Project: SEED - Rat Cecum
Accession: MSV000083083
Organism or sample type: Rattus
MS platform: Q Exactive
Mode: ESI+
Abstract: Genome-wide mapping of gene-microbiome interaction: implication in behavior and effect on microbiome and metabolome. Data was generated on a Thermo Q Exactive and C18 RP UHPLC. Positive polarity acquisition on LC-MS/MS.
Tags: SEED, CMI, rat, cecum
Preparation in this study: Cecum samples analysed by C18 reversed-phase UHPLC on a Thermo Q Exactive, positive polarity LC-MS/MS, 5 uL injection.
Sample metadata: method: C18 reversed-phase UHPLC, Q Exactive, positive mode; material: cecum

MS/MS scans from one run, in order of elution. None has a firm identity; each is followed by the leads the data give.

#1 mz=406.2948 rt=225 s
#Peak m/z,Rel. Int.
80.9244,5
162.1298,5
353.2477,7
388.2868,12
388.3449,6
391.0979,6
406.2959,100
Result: Ion formula C24H40NO4+; adduct and structure open. A better scan would help confirm this.

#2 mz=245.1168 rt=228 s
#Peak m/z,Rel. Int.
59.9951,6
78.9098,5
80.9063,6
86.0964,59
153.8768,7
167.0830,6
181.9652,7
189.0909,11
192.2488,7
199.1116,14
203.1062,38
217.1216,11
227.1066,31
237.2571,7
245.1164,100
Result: Mass differences fit H2O to 227.1066, CO to 217.1216, C2H2O to 203.1062, CH2O2 to 199.1116. Small ions: 86.0964 C5H12N+.

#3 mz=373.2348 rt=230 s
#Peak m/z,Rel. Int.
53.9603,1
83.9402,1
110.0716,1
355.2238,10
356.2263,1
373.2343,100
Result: Mass differences fit H2O to 355.2238. Ion formula probably C21H34NaO4+.
Candidates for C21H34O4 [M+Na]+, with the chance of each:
  5-trans U-46619, CCCCCC(O)C=CC1C2CC(CO2)C1CC=CCCCC(=O)O: 12%
  other: 88%

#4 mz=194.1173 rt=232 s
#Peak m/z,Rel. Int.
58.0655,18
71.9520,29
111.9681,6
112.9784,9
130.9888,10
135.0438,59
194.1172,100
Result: Mass differences fit C3H9N to 135.0438. Ion C11H16NO2+, likely [M]+ of C11H16NO2; structure open.
Candidates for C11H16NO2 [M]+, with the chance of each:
  (4-carboxyphenyl)methyl-trimethylazanium, C[N+](C)(C)Cc1ccc(C(=O)O)cc1: 48%
  (3-carboxyphenyl)methyl-trimethylazanium, C[N+](C)(C)Cc1cccc(C(=O)O)c1: 3%
  other: 49%

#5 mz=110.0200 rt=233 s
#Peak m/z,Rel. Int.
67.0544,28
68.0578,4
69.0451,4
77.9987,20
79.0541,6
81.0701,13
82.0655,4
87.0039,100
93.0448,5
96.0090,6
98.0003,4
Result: Probably not a sample metabolite as such: magnesium adduct ion, MgC2H4N3O+. A better scan would help confirm this.

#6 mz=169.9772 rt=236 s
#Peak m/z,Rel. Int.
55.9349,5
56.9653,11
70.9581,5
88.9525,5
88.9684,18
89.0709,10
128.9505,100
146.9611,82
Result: Reads as inorganic or metal-containing ion.

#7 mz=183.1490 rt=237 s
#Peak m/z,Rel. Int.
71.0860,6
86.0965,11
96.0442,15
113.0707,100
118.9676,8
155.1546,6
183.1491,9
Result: Ion C10H19N2O+, likely [M+H]+ of C10H18N2O; structure open.

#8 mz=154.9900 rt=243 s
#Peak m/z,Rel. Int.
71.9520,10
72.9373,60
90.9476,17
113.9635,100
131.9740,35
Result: Reads as inorganic or metal-containing ion.

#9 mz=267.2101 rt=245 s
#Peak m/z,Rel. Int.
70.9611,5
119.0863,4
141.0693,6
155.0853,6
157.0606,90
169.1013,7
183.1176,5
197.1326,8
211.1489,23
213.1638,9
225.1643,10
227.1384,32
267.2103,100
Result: Mass differences fit C3H6 to 225.1643, C4H8 to 211.1489. Ion formula C20H27+; adduct and structure open. A better scan would help confirm this.

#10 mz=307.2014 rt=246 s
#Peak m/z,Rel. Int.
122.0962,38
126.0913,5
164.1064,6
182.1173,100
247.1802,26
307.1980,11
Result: Mass differences fit C2H4O2 to 247.1802. Ion formula probably C17H27N2O3+.

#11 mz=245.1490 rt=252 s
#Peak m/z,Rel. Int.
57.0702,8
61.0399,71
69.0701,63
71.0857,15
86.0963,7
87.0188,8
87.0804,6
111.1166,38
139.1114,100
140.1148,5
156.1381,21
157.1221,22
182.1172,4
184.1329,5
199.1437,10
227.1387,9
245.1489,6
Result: [M+H]+ of C11H20N2O4; best candidate, uncertain: 2-(carbamoylcarbamoyl)-2-ethyl-3-methylhexanoic acid, CCCC(C)C(CC)(C(=O)O)C(=O)NC(N)=O.
Candidates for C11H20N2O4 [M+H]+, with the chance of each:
  2-(carbamoylcarbamoyl)-2-ethyl-3-methylhexanoic acid, CCCC(C)C(CC)(C(=O)O)C(=O)NC(N)=O: 67%
  other: 33%

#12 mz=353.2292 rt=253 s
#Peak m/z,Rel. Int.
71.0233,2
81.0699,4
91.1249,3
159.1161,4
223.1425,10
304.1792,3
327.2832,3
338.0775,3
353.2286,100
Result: Small ions: 159.1161 C12H15+, 81.0699 C6H9+.

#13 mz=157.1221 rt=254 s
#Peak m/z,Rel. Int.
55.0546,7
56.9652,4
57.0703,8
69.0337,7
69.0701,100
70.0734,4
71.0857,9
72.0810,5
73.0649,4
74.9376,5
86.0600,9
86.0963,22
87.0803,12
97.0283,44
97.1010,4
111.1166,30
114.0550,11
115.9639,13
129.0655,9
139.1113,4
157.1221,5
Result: Mass differences fit CH2O2 to 111.1166. Small ions: 111.1166 C8H15+, 87.0803 C5H11O+, 86.0963 C5H12N+, 86.0600 C4H8NO+, 69.0701 C5H9+.

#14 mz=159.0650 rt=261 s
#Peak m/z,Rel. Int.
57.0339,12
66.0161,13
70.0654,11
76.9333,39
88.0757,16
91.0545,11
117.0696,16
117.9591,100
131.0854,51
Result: Reads as inorganic or metal-containing ion. A better scan would help confirm this.

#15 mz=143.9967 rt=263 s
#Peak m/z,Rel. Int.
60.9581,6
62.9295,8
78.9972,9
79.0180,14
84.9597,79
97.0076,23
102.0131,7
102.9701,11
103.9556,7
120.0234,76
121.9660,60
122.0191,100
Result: Reads as inorganic or metal-containing ion. A better scan would help confirm this.

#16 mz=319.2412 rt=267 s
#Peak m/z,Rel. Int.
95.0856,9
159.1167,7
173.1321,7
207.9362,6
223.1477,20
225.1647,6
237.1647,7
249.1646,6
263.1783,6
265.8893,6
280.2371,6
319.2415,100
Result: Mass differences fit C4H8 to 263.1783. Ion formula probably C24H31+. A better scan would help confirm this.

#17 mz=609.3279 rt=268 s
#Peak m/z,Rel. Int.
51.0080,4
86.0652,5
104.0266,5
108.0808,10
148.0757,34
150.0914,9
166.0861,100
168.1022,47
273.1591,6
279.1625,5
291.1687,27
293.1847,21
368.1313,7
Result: Ion C33H45N4O7+, likely [M+H]+ of C33H44N4O7; structure open.
Candidates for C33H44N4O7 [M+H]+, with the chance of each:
  CCC1=C(C)C(Cc2[nH]c(Cc3[nH]c(CC4NC(=O)C(C)=C4CCO)c(C)c3CCC(=O)O)c(CCC(=O)O)c2C)NC1=O: 10%
  other: 90%

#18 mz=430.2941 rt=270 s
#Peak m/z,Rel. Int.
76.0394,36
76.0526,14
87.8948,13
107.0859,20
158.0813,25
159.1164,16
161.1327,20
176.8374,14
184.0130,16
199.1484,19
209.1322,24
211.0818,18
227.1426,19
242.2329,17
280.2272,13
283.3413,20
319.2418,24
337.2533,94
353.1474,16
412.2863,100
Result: Ion formula C26H40NO4+; adduct and structure open.

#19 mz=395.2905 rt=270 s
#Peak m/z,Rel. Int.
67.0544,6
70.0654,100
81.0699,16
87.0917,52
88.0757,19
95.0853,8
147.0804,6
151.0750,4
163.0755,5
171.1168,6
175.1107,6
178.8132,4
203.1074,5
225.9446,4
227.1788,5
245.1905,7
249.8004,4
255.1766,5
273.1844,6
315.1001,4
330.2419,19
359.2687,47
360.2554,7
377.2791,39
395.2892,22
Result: Mass differences fit H2O to 377.2791, 2 H2O to 359.2687. Ion C22H39N2O4+, likely [M+H]+ of C22H38N2O4; structure open.
